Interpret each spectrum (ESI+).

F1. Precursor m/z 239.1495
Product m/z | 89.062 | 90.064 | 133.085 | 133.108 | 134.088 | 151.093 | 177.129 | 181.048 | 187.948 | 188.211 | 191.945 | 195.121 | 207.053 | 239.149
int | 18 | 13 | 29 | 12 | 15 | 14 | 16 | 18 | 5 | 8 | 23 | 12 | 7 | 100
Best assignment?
Composition C10H23O6+; not identified further. This scan alone may not settle the call. tR 1.4 min.

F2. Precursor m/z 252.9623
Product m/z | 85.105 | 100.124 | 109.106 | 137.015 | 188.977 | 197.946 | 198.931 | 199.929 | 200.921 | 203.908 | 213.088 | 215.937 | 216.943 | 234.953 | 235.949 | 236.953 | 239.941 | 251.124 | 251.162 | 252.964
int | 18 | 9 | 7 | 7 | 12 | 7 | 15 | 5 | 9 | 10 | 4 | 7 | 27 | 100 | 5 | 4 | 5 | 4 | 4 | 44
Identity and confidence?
Reads as inorganic or metal-containing ion. tR 1.4 min.

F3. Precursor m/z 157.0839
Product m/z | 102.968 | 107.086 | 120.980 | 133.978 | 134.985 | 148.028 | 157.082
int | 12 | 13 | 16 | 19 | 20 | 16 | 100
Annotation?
Tentative composition C6H14NaO3+. This scan alone may not settle the call. tR 1.4 min.

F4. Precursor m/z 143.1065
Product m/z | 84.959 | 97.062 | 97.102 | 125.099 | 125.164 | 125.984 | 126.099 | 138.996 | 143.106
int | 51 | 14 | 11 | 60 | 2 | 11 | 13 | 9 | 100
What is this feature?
Composition C8H15O2+; not identified further. This scan alone may not settle the call. tR 1.4 min.

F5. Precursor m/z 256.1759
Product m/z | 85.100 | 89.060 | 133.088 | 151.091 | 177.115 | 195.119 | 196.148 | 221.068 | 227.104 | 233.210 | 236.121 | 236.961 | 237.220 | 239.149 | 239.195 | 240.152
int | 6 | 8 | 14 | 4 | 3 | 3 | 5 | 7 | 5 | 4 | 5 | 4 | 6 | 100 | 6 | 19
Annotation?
[M+NH4]+ of C10H22O6, probably pentaethylene glycol, OCCOCCOCCOCCOCCO. This scan alone may not settle the call. tR 1.4 min.
Ranked candidates for C10H22O6 [M+NH4]+: pentaethylene glycol, OCCOCCOCCOCCOCCO 82% | none of these 18%

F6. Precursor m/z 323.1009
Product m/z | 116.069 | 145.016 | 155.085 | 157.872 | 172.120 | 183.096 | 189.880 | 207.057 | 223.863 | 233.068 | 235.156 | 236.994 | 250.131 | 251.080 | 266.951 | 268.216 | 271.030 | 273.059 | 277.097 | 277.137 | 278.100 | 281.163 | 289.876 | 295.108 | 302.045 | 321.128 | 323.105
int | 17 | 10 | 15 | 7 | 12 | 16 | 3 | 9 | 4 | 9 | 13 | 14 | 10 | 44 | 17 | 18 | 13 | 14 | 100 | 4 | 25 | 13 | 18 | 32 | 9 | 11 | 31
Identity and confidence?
Tentative composition C18H15N2O4+. This scan alone may not settle the call. tR 1.5 min.

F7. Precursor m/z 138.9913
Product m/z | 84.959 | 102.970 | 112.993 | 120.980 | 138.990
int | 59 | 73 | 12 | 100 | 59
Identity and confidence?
Likely calcium adduct ion: CaCH7O5+. tR 1.5 min.

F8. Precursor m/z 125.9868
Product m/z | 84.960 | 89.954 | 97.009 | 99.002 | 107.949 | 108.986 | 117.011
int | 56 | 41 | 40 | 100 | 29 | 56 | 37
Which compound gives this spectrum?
Reads as inorganic or metal-containing ion. This scan alone may not settle the call. tR 1.6 min.

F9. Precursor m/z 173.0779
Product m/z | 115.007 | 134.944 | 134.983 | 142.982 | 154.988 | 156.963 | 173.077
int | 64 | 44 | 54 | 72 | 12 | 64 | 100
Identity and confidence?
Tentative composition C6H14NaO4+. This ion alone may not settle the call. Some main peaks are unassigned, so the spectrum may be mixed. tR 1.6 min.

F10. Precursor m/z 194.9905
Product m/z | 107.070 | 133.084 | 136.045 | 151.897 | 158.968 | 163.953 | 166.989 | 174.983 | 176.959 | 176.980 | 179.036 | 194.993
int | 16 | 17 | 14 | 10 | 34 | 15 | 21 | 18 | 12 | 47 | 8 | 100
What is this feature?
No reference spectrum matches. No formula scored well. Neutral losses: H2O to 176.980, HF to 174.983, 2 H2O to 158.968. tR 1.6 min.

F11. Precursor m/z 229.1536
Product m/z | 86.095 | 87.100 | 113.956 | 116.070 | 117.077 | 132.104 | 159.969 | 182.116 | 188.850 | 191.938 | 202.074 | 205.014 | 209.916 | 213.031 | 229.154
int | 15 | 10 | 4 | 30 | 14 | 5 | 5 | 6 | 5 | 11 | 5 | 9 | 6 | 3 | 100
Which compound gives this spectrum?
Fragments: 116.070 C5H10NO2+, 86.095 C5H12N+. Ion C11H21N2O3+, likely [M+H]+ of C11H20N2O3; structure open. tR 1.7 min.

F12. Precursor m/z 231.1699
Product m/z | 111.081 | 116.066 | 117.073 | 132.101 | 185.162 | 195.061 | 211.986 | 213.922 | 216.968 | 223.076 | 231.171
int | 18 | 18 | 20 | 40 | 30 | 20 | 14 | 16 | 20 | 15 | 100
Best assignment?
Tentative composition C11H23N2O3+. This scan alone may not settle the call. tR 1.7 min.

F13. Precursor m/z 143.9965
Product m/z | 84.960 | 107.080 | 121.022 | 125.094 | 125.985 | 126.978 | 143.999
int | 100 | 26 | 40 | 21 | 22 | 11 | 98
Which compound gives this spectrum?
Likely calcium adduct ion: CaC3H6NO3+. This scan alone may not settle the call. tR 1.7 min.

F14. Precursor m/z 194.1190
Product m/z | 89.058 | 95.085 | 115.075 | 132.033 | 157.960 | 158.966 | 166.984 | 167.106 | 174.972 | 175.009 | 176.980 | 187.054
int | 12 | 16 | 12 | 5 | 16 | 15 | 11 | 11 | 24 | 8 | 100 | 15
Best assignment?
Fragments: 167.106 C10H15O2+, 115.075 C6H11O2+, 95.085 C7H11+. Tentative composition C11H16NO2+. Some main peaks are unassigned, so the spectrum may be mixed. tR 1.8 min.

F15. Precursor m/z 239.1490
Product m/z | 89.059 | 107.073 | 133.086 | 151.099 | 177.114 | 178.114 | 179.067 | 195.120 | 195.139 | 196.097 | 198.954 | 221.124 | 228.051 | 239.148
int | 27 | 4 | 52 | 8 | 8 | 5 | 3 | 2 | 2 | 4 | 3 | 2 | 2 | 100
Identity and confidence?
[M+H]+ of C10H22O6, probably pentaethylene glycol, OCCOCCOCCOCCOCCO. This scan alone may not settle the call. tR 1.8 min.
Ranked candidates for C10H22O6 [M+H]+: pentaethylene glycol, OCCOCCOCCOCCOCCO 86% | none of these 14%

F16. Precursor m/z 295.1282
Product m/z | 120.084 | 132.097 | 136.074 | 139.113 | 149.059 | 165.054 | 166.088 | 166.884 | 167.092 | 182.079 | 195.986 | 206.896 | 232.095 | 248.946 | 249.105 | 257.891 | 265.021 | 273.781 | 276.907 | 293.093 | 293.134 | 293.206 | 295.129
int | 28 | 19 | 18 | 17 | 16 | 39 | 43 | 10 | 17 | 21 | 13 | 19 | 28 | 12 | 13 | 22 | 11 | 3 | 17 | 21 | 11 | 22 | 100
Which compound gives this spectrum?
Composition C14H19N2O5+; not identified further. This scan alone may not settle the call. tR 1.9 min.

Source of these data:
Organism: Homo sapiens
Acquired on: maXis
Material: facial skin swab
Extract: ethanol-water 1:1
Method: C18 reverse phase, ESI positive, maXis
Clinical group: healthy
Project: Shiseido skin samples
Tags: skin, beauty products
